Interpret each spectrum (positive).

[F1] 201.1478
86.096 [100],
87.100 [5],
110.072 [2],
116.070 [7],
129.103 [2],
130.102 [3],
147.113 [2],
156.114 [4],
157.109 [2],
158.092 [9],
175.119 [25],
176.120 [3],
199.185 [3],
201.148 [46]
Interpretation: No confident formula. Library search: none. Observed at 103 s.

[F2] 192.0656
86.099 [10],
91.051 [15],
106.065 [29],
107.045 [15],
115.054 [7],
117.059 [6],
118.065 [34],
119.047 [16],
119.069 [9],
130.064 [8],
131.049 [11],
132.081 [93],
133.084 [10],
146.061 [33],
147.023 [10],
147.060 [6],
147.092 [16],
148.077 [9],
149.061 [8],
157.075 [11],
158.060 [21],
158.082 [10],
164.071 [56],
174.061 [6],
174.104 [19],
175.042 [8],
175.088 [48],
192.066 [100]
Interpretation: Ion formula probably C10H10NO3+. Observed at 115 s.
Assigned peaks: 192.066 = C10H10NO3+ precursor; 164.071 = C9H10NO2+ loss of CO; 149.061 = C9H9O2+ loss of HNCO; 146.061 = C9H8NO+ loss of CH2O2; 131.049 = C9H7O+ loss of CH3NO2; 130.064 = C9H8N+ loss of CH2O3; 118.065 = C8H8N+ loss of C2H2O3; 115.054 = C9H7+ loss of CH3NO3; 106.065 = C7H8N+ loss of C3H2O3

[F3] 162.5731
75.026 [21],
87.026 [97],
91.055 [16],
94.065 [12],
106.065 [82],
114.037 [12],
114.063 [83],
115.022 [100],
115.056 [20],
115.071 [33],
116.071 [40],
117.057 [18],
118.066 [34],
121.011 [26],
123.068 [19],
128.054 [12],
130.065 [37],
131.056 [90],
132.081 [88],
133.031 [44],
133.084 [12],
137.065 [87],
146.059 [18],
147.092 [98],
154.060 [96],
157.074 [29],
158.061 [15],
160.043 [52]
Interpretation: No confident formula. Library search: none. Observed at 121 s.

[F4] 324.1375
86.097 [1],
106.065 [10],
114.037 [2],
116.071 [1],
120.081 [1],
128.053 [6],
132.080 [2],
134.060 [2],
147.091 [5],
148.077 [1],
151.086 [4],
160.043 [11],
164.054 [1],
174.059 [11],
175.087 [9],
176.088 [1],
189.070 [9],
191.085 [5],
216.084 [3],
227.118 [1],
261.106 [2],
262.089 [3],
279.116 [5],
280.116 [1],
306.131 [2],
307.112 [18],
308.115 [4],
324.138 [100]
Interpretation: [M+H]+ of C15H21N3O3S, probably CC1(C)SC(CNC(=O)C(N)c2ccccc2)NC1C(=O)O. Class: Carboxylic acids and derivatives. Observed at 113 s.
Structure candidates for C15H21N3O3S [M+H]+, most likely first: CC1(C)SC(CNC(=O)C(N)c2ccccc2)NC1C(=O)O: 0.70; not listed: 0.30
Assigned peaks: 324.138 = C15H22N3O3S+ precursor; 307.112 = C15H19N2O3S+ loss of NH3; 279.116 = C14H19N2O2S+ loss of CH3NO; 262.089 = C14H16NO2S+ loss of CH6N2O; 261.106 = C14H17N2OS+ loss of CH5NO2; 227.118 = C14H15N2O+ loss of CH7NO2S; 216.084 = C13H14NS+; 191.085 = C7H15N2O2S+; 189.070 = C7H13N2O2S+; 175.087 = C10H11N2O+; 174.059 = C7H12NO2S+; 164.054 = C9H10NS+; 160.043 = C6H10NO2S+; 151.086 = C8H11N2O+; 148.077 = C9H10NO+; 147.091 = C9H11N2+; 134.060 = C8H8NO+; 132.080 = C9H10N+; 128.053 = C6H10NS+; 120.081 = C8H10N+; 116.071 = C5H10NO2+; 114.037 = C5H8NS+; 106.065 = C7H8N+; 86.097 = C5H12N+

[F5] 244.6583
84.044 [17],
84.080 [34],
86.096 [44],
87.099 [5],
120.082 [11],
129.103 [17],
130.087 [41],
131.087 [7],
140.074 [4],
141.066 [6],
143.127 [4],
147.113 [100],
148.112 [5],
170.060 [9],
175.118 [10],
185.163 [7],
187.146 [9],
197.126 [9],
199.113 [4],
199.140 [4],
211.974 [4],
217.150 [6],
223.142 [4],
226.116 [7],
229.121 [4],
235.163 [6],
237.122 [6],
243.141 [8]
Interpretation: No confident formula. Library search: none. Observed at 105 s.

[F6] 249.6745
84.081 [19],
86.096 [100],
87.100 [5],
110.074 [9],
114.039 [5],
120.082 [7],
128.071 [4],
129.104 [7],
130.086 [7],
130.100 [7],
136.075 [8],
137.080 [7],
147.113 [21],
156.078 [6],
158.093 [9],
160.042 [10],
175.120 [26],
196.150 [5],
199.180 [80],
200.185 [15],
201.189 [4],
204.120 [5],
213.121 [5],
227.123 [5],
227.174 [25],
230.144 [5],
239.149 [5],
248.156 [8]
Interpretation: No confident formula. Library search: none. Observed at 117 s.

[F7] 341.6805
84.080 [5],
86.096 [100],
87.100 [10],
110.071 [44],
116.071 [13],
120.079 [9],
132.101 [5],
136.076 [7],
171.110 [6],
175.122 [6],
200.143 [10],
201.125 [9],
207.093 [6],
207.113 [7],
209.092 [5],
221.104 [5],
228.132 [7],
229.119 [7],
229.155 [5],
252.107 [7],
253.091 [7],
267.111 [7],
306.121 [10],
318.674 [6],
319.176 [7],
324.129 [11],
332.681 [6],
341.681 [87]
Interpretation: By mass alone: 116.071 C5H10NO2+, 86.096 C5H12N+. Possible markers: 86.096 (leucine or isoleucine immonium). No confident formula. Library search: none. Observed at 124 s.

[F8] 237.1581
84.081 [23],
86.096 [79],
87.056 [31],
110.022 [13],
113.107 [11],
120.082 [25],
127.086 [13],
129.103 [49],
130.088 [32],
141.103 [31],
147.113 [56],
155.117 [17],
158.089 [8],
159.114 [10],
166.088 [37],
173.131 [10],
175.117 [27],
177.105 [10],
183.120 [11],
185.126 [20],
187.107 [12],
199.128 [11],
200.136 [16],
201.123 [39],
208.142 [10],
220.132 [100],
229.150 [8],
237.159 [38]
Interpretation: The ion is C13H21N2O2+. A better scan would help confirm this. Observed at 105 s.
Assigned peaks: 237.159 = C13H21N2O2+ precursor; 220.132 = C13H18NO2+ loss of NH3; 159.114 = C7H15N2O2+ loss of C6H6; 155.117 = C8H15N2O+ loss of C5H6O; 147.113 = C6H15N2O2+ loss of C7H6; 141.103 = C7H13N2O+ loss of C6H8O; 130.088 = C6H12NO2+; 129.103 = C6H13N2O+; 127.086 = C6H11N2O+; 120.082 = C8H10N+; 113.107 = C6H13N2+; 87.056 = C3H7N2O+; 86.096 = C5H12N+; 84.081 = C5H10N+

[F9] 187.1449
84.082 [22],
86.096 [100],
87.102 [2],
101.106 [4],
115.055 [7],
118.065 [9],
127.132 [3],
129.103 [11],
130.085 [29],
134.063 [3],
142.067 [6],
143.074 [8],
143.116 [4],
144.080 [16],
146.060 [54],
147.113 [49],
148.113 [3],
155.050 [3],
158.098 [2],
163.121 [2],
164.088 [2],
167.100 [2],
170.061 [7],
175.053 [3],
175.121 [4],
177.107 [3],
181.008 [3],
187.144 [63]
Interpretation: Ion C9H19N2O2+, likely [M+H]+ of C9H18N2O2; structure open. Observed at 101 s.
Assigned peaks: 187.144 = C9H19N2O2+ precursor; 147.113 = C6H15N2O2+ loss of C3H4; 130.085 = C6H12NO2+ loss of C3H7N; 129.103 = C6H13N2O+ loss of C3H6O; 86.096 = C5H12N+; 84.082 = C5H10N+

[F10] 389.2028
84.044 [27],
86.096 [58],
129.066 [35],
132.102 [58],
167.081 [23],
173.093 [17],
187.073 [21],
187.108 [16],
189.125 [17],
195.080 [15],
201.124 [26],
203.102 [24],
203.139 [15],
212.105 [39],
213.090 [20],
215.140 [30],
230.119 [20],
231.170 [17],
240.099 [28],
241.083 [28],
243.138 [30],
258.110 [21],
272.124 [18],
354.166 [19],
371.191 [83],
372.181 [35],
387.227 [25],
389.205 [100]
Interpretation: Ion C16H29N4O7+, likely [M+H]+ of C16H28N4O7; structure open. A better scan would help confirm this. Observed at 110 s.
Assigned peaks: 389.205 = C16H29N4O7+ precursor; 371.191 = C16H27N4O6+ loss of H2O; 354.166 = C16H24N3O6+ loss of H2O + NH3; 272.124 = C11H18N3O5+; 231.170 = C11H23N2O3+; 230.119 = C14H16NO2+; 215.140 = C10H19N2O3+; 213.090 = C14H13O2+; 203.139 = C9H19N2O3+; 203.102 = C8H15N2O4+; 201.124 = C9H17N2O3+; 195.080 = C14H11O+; 189.125 = C8H17N2O3+; 187.108 = C8H15N2O3+; 187.073 = C7H11N2O4+; 173.093 = C7H13N2O3+; 167.081 = C8H11N2O2+; 132.102 = C6H14NO2+; 129.066 = C5H9N2O2+; 86.096 = C5H12N+; 84.044 = C4H6NO+

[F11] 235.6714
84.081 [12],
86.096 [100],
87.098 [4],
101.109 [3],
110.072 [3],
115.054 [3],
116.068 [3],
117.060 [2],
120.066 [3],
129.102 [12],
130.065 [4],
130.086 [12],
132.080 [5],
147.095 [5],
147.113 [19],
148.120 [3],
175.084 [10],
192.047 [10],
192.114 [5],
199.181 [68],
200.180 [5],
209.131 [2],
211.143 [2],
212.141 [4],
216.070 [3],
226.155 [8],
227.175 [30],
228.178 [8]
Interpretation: No confident formula. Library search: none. Observed at 118 s.

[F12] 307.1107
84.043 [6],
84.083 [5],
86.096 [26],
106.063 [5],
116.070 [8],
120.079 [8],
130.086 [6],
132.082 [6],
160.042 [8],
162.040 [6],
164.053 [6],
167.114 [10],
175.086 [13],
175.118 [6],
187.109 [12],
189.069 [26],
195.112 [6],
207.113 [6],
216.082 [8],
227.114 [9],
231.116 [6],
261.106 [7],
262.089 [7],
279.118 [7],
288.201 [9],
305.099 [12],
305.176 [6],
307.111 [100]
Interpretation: Ion C15H19N2O3S+, likely [M+H]+ of C15H18N2O3S; structure open. A better scan would help confirm this. Observed at 115 s.
Assigned peaks: 307.111 = C15H19N2O3S+ precursor; 279.118 = C14H19N2O2S+ loss of CO; 262.089 = C14H16NO2S+ loss of CH3NO; 261.106 = C14H17N2OS+ loss of CH2O2; 216.082 = C13H14NS+ loss of C2H5NO3; 207.113 = C11H15N2O2+ loss of C4H4OS; 195.112 = C10H15N2O2+; 189.069 = C7H13N2O2S+; 187.109 = C8H15N2O3+; 175.086 = C10H11N2O+; 164.053 = C9H10NS+; 160.042 = C6H10NO2S+; 132.082 = C9H10N+; 130.086 = C6H12NO2+; 120.079 = C8H10N+; 116.070 = C5H10NO2+; 86.096 = C5H12N+; 84.043 = C4H6NO+

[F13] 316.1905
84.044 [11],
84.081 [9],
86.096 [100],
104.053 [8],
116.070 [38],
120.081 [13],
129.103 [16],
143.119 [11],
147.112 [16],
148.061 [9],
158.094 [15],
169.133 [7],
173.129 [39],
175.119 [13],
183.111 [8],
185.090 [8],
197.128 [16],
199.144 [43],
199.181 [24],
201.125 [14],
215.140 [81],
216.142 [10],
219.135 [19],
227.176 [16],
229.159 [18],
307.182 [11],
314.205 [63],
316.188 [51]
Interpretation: By mass alone: 120.081 C8H10N+, 116.070 C5H10NO2+, 86.096 C5H12N+, 84.081 C5H10N+. Possible markers: 86.096 (leucine or isoleucine immonium). No confident formula. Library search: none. Observed at 118 s.

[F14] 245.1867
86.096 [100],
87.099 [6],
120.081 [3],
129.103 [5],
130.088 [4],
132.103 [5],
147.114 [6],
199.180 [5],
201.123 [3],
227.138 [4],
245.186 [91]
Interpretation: [M+H]+ of C12H24N2O3; probably H-Ile-Leu-OH, CCC(C)C(N)C(=O)NC(CC(C)C)C(=O)O or a near isomer. Class: Carboxylic acids and derivatives. Observed at 123 s.
Structure candidates for C12H24N2O3 [M+H]+, most likely first: Leucylleucine, CC(C)CC(N)C(=O)NC(CC(C)C)C(=O)O: 0.30; H-Leu-Ile-OH, CCC(C)C(NC(=O)C(N)CC(C)C)C(=O)O: 0.08; H-Ile-Leu-OH, CCC(C)C(N)C(=O)NC(CC(C)C)C(=O)O: 0.06; Isoleucylisoleucine, CCC(C)C(N)C(=O)NC(C(=O)O)C(C)CC: 0.04; not listed: 0.52
Assigned peaks: 245.186 = C12H25N2O3+ precursor; 199.180 = C11H23N2O+ loss of CH2O2; 147.114 = C6H15N2O2+ loss of C6H10O; 132.103 = C6H14NO2+; 129.103 = C6H13N2O+; 86.096 = C5H12N+

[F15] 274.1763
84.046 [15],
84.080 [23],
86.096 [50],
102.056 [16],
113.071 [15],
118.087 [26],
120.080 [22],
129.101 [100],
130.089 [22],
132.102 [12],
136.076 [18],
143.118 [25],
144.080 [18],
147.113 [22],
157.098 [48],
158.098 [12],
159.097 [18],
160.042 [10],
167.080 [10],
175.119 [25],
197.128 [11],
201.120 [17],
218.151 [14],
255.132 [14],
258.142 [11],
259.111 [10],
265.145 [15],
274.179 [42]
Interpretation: Ion C12H24N3O4+, likely [M+H]+ of C12H23N3O4; structure open. A better scan would help confirm this. Observed at 110 s.
Structure candidates for C12H23N3O4 [M+H]+, most likely first: Ala-Ala-Leu, CC(C)CC(NC(=O)C(C)NC(=O)C(C)N)C(=O)O: 0.25; Ala-Ala-Ile, CCC(C)C(NC(=O)C(C)NC(=O)C(C)N)C(=O)O: 0.06; not listed: 0.69
Assigned peaks: 274.179 = C12H24N3O4+ precursor; 258.142 = C11H20N3O4+ loss of CH4; 218.151 = C9H20N3O3+ loss of C3H4O; 197.128 = C10H17N2O2+ loss of C2H7NO2; 158.098 = C11H12N+; 157.098 = C7H13N2O2+; 147.113 = C6H15N2O2+; 144.080 = C10H10N+; 143.118 = C7H15N2O+; 136.076 = C8H10NO+; 132.102 = C6H14NO2+; 129.101 = C6H13N2O+; 120.080 = C8H10N+; 118.087 = C5H12NO2+; 113.071 = C5H9N2O+; 102.056 = C4H8NO2+; 86.096 = C5H12N+; 84.080 = C5H10N+

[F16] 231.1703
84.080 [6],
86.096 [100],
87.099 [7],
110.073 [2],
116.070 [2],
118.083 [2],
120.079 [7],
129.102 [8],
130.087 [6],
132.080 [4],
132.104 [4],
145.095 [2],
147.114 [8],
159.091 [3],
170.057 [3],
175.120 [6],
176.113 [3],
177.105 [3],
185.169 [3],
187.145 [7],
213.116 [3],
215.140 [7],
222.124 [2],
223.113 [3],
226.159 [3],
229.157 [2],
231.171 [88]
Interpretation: Ion C11H23N2O3+, likely [M+H]+ of C11H22N2O3; structure open. Class: Carboxylic acids and derivatives. Observed at 99 s.
Structure candidates for C11H22N2O3 [M+H]+, most likely first: CCCCNCC(=O)NC(C(=O)O)C(C)C: 0.06; Leucylvaline, CC(C)CC(N)C(=O)NC(C(=O)O)C(C)C: 0.04; not listed: 0.90
Assigned peaks: 231.171 = C11H23N2O3+ precursor; 215.140 = C10H19N2O3+ loss of CH4; 187.145 = C9H19N2O2+ loss of C2H4O; 147.114 = C6H15N2O2+ loss of C5H8O; 132.080 = C9H10N+ loss of C2H13NO3; 130.087 = C6H12NO2+; 129.102 = C6H13N2O+; 120.079 = C8H10N+; 86.096 = C5H12N+; 84.080 = C5H10N+

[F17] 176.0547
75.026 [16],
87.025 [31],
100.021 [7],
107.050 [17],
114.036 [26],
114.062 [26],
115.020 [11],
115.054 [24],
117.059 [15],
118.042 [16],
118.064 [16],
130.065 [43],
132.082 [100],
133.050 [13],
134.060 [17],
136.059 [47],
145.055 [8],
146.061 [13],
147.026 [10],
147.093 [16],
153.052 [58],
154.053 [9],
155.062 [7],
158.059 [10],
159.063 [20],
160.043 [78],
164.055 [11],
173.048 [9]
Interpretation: By mass alone: 130.065 C9H8N+, 115.054 C9H7+. Possible markers: 130.065 (indole methylene). No confident formula. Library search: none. Observed at 114 s.

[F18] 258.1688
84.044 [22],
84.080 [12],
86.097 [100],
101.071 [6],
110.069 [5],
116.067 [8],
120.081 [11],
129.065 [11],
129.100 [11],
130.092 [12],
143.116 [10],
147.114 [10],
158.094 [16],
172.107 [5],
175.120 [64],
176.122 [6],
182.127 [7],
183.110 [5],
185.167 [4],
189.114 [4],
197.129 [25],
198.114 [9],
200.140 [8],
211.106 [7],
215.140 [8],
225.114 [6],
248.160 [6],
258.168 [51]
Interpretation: Ion formula probably C13H24NO4+. The call may need more than this one scan. Observed at 104 s.
Structure candidates for C13H23NO4 [M+H]+, most likely first: 4-oxo-4-(2,2,6,6-tetramethylpiperidin-4-yl)oxybutanoic acid, CC1(C)CC(OC(=O)CCC(=O)O)CC(C)(C)N1: 0.22; not listed: 0.78
Assigned peaks: 258.168 = C13H24NO4+ precursor; 198.114 = C10H16NO3+ loss of C3H8O; 189.114 = C9H17O4+ loss of C4H7N; 120.081 = C8H10N+; 86.097 = C5H12N+; 84.080 = C5H10N+; 84.044 = C4H6NO+

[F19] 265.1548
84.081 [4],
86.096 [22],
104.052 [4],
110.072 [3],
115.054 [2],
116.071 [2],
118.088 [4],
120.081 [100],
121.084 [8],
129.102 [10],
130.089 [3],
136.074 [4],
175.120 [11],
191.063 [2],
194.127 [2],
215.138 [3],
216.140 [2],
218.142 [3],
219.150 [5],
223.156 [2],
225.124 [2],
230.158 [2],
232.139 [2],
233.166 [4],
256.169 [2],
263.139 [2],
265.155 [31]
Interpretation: [M+H]+ of C14H20N2O3; probably Phenylalanylvaline, CC(C)C(NC(=O)C(N)Cc1ccccc1)C(=O)O or a near isomer. Class: Carboxylic acids and derivatives. Observed at 122 s.
Structure candidates for C14H20N2O3 [M+H]+, most likely first: Phenylalanylvaline, CC(C)C(NC(=O)C(N)Cc1ccccc1)C(=O)O: 0.87; not listed: 0.13
Assigned peaks: 265.155 = C14H21N2O3+ precursor; 219.150 = C13H19N2O+ loss of CH2O2; 136.074 = C8H10NO+; 129.102 = C6H13N2O+; 120.081 = C8H10N+; 86.096 = C5H12N+

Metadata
Sample origin: Mus musculus
Instrument: maXis
Preparation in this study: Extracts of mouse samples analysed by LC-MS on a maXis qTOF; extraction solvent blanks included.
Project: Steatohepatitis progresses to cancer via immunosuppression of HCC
Keywords: HCC, NAFLD, NASH
